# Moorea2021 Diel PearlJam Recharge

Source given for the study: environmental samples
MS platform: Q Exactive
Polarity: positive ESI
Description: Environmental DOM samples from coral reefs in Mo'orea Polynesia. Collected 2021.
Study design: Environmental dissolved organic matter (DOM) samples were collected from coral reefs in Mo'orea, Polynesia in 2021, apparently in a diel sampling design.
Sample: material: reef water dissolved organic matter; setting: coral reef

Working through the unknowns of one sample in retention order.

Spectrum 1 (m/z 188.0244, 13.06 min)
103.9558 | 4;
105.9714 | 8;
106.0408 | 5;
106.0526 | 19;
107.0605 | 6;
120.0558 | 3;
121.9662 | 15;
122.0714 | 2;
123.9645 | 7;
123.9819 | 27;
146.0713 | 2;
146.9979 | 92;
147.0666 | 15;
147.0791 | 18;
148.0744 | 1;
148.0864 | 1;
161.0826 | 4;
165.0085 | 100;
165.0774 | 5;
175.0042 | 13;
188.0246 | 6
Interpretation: Likely iron adduct ion: FeC5H12N2O2+. This scan alone may not settle the call.

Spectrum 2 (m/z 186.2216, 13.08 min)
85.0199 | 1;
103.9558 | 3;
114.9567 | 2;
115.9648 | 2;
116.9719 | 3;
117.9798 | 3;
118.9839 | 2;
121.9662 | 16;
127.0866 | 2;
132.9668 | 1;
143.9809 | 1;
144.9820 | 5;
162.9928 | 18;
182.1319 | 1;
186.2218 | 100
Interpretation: Ion formula probably C12H28N+. This scan alone may not settle the call.

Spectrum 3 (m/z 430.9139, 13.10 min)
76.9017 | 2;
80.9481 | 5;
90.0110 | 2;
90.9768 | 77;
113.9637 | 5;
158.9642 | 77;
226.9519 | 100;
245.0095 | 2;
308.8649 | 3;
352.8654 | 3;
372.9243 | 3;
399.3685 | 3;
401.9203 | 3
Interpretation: Likely salt cluster ion: C6H6O12Na7+.
